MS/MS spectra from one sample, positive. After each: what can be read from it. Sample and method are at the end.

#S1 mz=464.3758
195.065 999 C10H11O4+
177.054 913 C10H9O3+
447.344 591 C28H47O4+ loss of NH3
448.350 192
196.067 116
178.056 97
145.028 36
449.345 22
Annotation: [M+NH4]+ of C28H46O4; a weak lead is octadecyl (E)-3-(4-hydroxy-3-methoxyphenyl)prop-2-enoate, CCCCCCCCCCCCCCCCCCOC(=O)C=Cc1ccc(O)c(OC)c1 or something close to it. Likely class: Cinnamic acids and derivatives. Confidence 0.51. tR 1021 s.
Candidates for C28H46O4 [M+NH4]+, with the chance of each: octadecyl (E)-3-(4-hydroxy-3-methoxyphenyl)prop-2-enoate, CCCCCCCCCCCCCCCCCCOC(=O)C=Cc1ccc(O)c(OC)c1: 23%; COc1cc(C=CC(=O)OCCCCCCCCCCCCCCCC(C)C)ccc1O: 8%; none of these: 69%

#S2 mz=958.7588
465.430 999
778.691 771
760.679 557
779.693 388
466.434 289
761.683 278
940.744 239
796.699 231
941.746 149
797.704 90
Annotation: Mass differences fit H2O to 940.744, C6H10O5 to 796.699, C6H12O6 to 778.691. No confident formula. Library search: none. tR 1024 s.

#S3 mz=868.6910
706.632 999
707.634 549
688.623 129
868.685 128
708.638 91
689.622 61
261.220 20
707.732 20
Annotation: Mass differences fit C6H10O5 to 706.632, C6H12O6 to 688.623. No confident formula. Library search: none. tR 1026 s.

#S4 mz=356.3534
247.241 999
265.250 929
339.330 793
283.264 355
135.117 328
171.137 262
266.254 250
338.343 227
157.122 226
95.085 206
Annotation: The ion is C22H46NO2+. tR 1029 s.

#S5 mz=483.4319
425.375 999 C30H49O+ loss of C2H6N2
189.164 982 C14H21+
467.387 776
407.371 743 C30H47+ loss of C2H8N2O
365.321 544 C27H41+ loss of C5H14N2O
235.208 537
189.089 534
447.422 534
191.177 524
161.131 472 C12H17+
Annotation: Tentative composition C32H55N2O+. This ion alone may not settle the call. Confidence 0.64. tR 1030 s.

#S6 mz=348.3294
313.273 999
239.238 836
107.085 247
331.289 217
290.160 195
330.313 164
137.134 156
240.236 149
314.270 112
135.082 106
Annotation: Candidate ion formulas, none certain: C23H42NO+ (score 0.35, explains 63%). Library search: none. tR 1033 s.

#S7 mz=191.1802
191.177 999 precursor
107.085 241 C8H11+ loss of C6H12
135.116 219 C10H15+ loss of C4H8
95.084 179 C7H11+ loss of C7H12
121.097 123
70.886 73
149.131 71 C11H17+ loss of C3H6
150.091 56
163.073 48
109.101 45 C8H13+ loss of C6H10
Annotation: The ion is C14H23+. A better scan would help confirm this. Confidence 0.98. tR 1036 s.

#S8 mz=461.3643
195.065 999 C10H11O4+
177.054 921 C10H9O3+
461.360 247 precursor
178.057 129
196.067 118
145.027 29
Annotation: [M+H]+ of C29H48O4; a weak lead is nonadecyl (E)-3-(4-hydroxy-3-methoxyphenyl)prop-2-enoate, CCCCCCCCCCCCCCCCCCCOC(=O)C=Cc1ccc(O)c(OC)c1 or something close to it. Confidence 0.60. tR 1038 s.
Candidates for C29H48O4 [M+H]+, with the chance of each: nonadecyl (E)-3-(4-hydroxy-3-methoxyphenyl)prop-2-enoate, CCCCCCCCCCCCCCCCCCCOC(=O)C=Cc1ccc(O)c(OC)c1: 60%; none of these: 40%

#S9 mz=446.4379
191.179 999 C14H23+
149.132 589 C11H17+
95.086 544 C7H11+
137.132 501 C10H17+
163.147 442 C12H19+
123.116 423 C9H15+
429.405 406 C30H53O+ loss of NH3
409.381 404
109.100 340 C8H13+
177.163 313 C13H21+
Annotation: C30H56NO+; most likely C30H52O as [M+NH4]+. No structure assigned. A better scan would help confirm this. Confidence 0.73. tR 1039 s.

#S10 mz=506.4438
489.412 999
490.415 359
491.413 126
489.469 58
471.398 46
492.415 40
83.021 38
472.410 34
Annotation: Mass differences fit NH3 to 489.412. Candidate ion formulas, none certain: C28H60NO6+ (score 0.24, explains 77%). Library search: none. tR 1043 s.

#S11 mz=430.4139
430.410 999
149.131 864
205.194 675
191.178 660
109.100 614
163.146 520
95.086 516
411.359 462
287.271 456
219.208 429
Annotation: C30H53O+; most likely C30H52O as [M+H]+. No structure assigned. What was isolated is the M+1 isotope of that ion. Confidence 0.83. tR 1046 s.

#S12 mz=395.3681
395.365 999 precursor
161.133 253 C12H17+
149.131 180 C11H17+
147.114 153
297.254 151 C22H33+ loss of C7H14
109.101 150 C8H13+
175.147 137 C13H19+
159.115 126 C12H15+
95.087 125
311.268 120
Annotation: Tentative composition C29H47+. Confidence 0.80. tR 1046 s.

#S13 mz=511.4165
511.414 999 precursor
305.210 515 C19H29O3+
161.132 103 C12H17+
306.214 99
395.329 91 C28H43O+ loss of C6H12O2
377.317 44 C28H41+ loss of C6H14O3
88.075 40
493.406 37 C34H53O2+ loss of H2O
171.119 34
191.181 31 C14H23+
Annotation: Tentative composition C34H55O3+. A better scan would help confirm this. Confidence 0.88. tR 1049 s.

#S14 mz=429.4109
429.408 999 precursor
343.335 251 C25H43+ loss of C5H10O
427.391 181
205.194 176 C15H25+
191.179 163 C14H23+
109.101 160 C8H13+
235.205 152 C16H27O+ loss of C14H26
149.132 151 C11H17+
163.147 147 C12H19+
219.209 147 C16H27+
Annotation: Tentative composition C30H53O+. This ion alone may not settle the call. Confidence 0.61. tR 1050 s.

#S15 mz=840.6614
678.602 999 C42H80NO5+ loss of C6H10O5
679.605 469
660.591 196 C42H78NO4+ loss of C6H12O6
680.610 89
661.592 86
840.655 55 precursor
261.220 34
278.247 27
243.210 24
Annotation: Likely the lipid HexCer 42:3;O4 (C48H89NO10, [M+H]+). Confidence 0.81. tR 1050 s.

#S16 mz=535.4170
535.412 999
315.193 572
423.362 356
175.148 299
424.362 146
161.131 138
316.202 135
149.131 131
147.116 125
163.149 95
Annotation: Small ions: 163.149 C12H19+. No confident formula. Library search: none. tR 1052 s.

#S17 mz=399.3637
399.361 999 precursor
109.064 152 C7H9O+
97.064 147 C6H9O+
397.321 35
381.350 31 C28H45+ loss of H2O
83.049 22 C5H7O+
382.353 15
123.079 15 C8H11O+
296.290 14
109.100 13 C8H13+
Annotation: C28H47O+; most likely C28H46O as [M+H]+. No structure assigned. A better scan would help confirm this. Confidence 0.92. tR 1052 s.
Candidates for C28H46O [M+H]+, with the chance of each: campest-4-en-3-one, CC(C)C(C)CCC(C)C1CCC2C3CCC4=CC(=O)CCC4(C)C3CCC12C: 43%; CCC(C)CCCC(C)C1CCC2C3CCC4=CC(=O)CCC4(C)C3CCC12C: 9%; CCC(CCCC1CCC2C3CCC4=CC(=O)CCC4(C)C3CCC12C)C(C)C: 4%; CC(C)CCCC(C)C1CCC2C3C(C)CC4=CC(=O)CCC4(C)C3CCC12C: 4%; CC(C)CCCC(C)C1CCC2C3CC(C)C4=CC(=O)CCC4(C)C3CCC12C: 4%; none of these: 36%

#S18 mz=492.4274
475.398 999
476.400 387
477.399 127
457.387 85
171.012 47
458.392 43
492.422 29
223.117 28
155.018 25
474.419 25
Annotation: Mass differences fit NH3 to 475.398. No confident formula. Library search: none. tR 1053 s.

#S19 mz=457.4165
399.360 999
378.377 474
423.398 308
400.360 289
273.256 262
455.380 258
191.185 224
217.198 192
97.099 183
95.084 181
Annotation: No confident formula. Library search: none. tR 1054 s.

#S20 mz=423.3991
423.398 999 precursor
191.178 303 C14H23+
149.131 253 C11H17+
203.177 227 C15H23+
205.195 204 C15H25+
217.195 171 C16H25+
285.256 159 C21H33+ loss of C10H18
163.147 158 C12H19+
123.116 155 C9H15+
109.100 148 C8H13+
Annotation: Tentative composition C31H51+. Confidence 0.80. tR 1055 s.

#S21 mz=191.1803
191.178 999 precursor
95.087 185 C7H11+ loss of C7H12
107.086 121 C8H11+ loss of C6H12
109.101 119 C8H13+ loss of C6H10
121.099 109
122.105 50
123.117 44 C9H15+ loss of C5H8
93.070 35 C7H9+ loss of C7H14
82.071 34
149.134 33 C11H17+ loss of C3H6
Annotation: Tentative composition C14H23+. Confidence 0.86. tR 1058 s.

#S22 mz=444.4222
409.382 999 C30H49+ loss of H2O + NH3
425.377 703
427.392 662 C30H51O+ loss of NH3
407.366 447
191.178 358 C14H23+
426.379 353
410.385 324
408.368 250
203.178 230 C15H23+
233.189 220 C16H25O+
Annotation: C30H54NO+; most likely C30H50O as [M+NH4]+. No structure assigned. Confidence 0.83. tR 1063 s.

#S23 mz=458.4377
423.398 999 C31H51+ loss of H2O + NH3
149.132 803 C11H17+
121.101 801 C9H13+
163.148 660 C12H19+
123.116 649 C9H15+
95.085 645 C7H11+
191.179 613 C14H23+
109.101 608 C8H13+
177.162 597 C13H21+
137.132 548 C10H17+
Annotation: C31H56NO+; most likely C31H52O as [M+NH4]+. No structure assigned. A better scan would help confirm this. Confidence 0.81. tR 1064 s.

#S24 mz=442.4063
425.378 999 C30H49O+ loss of NH3
407.366 602 C30H47+ loss of H2O + NH3
191.179 525 C14H23+
203.179 454 C15H23+
217.194 397 C16H25+
426.380 350
409.381 253
408.370 214
205.194 151 C15H25+
427.390 139
Annotation: C30H52NO+; most likely C30H48O as [M+NH4]+. No structure assigned. A better scan would help confirm this. Confidence 0.83. tR 1067 s.

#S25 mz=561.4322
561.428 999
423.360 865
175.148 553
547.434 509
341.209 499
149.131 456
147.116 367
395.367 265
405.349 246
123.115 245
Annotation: No confident formula. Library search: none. tR 1070 s.

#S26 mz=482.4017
273.257 999 C20H33+
149.131 680 C11H17+
147.116 577 C11H15+
217.194 543 C16H25+
193.121 530 C12H17O2+
203.179 519 C15H23+
121.101 451 C9H13+
163.147 433 C12H19+
109.101 409 C8H13+
123.116 355 C9H15+
Annotation: C32H52NO2+; most likely C32H48O2 as [M+NH4]+. No structure assigned. Confidence 0.82. tR 1073 s.

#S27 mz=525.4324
525.426 999 precursor
409.345 897 C29H45O+ loss of C6H12O2
411.359 662 C29H47O+ loss of C6H10O2
175.148 586 C13H19+
147.116 534 C11H15+
393.350 450 C29H45+ loss of C6H12O3
191.142 438 C13H19O+
149.132 392 C11H17+
412.362 367
173.132 353 C13H17+
Annotation: Tentative composition C35H57O3+. Confidence 0.56. tR 1075 s.

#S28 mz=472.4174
455.387 999 C31H51O2+ loss of NH3
191.178 623 C14H23+
456.392 445
265.215 212 C17H29O2+
157.122 193 C9H17O2+
195.140 154 C12H19O2+
217.193 141 C16H25+
373.307 123 C25H41O2+ loss of C6H13N
181.122 107 C11H17O2+
251.200 104 C16H27O2+
Annotation: Tentative composition C31H54NO2+. Confidence 0.52. tR 1076 s.

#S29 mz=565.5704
565.563 999 precursor
327.335 421 C20H43N2O+
299.305 390 C18H39N2O+
547.437 356
309.325 316 C20H41N2+
281.295 276 C18H37N2+
282.277 256 C18H36NO+
548.441 182
310.310 179 C20H40NO+
191.178 155 C14H23+
Annotation: [M+H]+ of C36H72N2O2; a weak lead is N-[2-(hexadecanoylamino)ethyl]octadecanamide, CCCCCCCCCCCCCCCCCC(=O)NCCNC(=O)CCCCCCCCCCCCCCC or something close to it. Confidence 0.51. tR 1076 s.
Candidates for C36H72N2O2 [M+H]+, with the chance of each: N-[2-(hexadecanoylamino)ethyl]octadecanamide, CCCCCCCCCCCCCCCCCC(=O)NCCNC(=O)CCCCCCCCCCCCCCC: 43%; none of these: 57%

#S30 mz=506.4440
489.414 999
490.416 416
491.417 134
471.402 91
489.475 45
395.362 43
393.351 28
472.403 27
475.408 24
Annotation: Mass differences fit NH3 to 489.414. Candidate ion formulas, none certain: C28H60NO6+ (score 0.45, explains 83%). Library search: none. tR 1076 s.

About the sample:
MS platform: Maxis II q-TOF
Preparation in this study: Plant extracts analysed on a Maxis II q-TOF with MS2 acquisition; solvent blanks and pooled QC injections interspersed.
Sample: run type: pooled QC
Title: Various plant parts
